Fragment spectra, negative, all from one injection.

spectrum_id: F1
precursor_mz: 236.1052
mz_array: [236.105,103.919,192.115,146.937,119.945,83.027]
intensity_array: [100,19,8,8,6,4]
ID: Reads as inorganic or metal-containing ion. This scan alone may not settle the call. Estimated probability 0.78. It comes off at 18.3 min. CE 25.

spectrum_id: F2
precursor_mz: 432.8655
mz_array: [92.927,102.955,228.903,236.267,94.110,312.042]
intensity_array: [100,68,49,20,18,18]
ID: Reads as inorganic or metal-containing ion. Estimated probability 0.80. It comes off at 18.4 min. CE 25.

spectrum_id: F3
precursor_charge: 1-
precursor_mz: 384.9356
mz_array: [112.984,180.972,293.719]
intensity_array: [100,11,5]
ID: Reads as salt cluster ion (C6O6F9Na2-). This scan alone may not settle the call. Estimated probability 0.94. It comes off at 18.4 min. CE 25.

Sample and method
Organism: Homo sapiens
Acquired on: Thermo Q Exactive Orbitrap
Preparation in this study: Cell pellets extracted with methanol-chloroform, organic phase dried and reconstituted in 50% isopropanol/acetonitrile; reversed-phase C18 UPLC (CSH), Q Exactive Orbitrap, DDA, positive and negative modes.
Sample: strain: RCC4; method: negative ion mode; genotype: STBD1 knockdown (shSTBD1); medium: DMEM with 10% fetal bovine serum; material: renal cancer cells; extract: methanol-chloroform lipid extraction
Project: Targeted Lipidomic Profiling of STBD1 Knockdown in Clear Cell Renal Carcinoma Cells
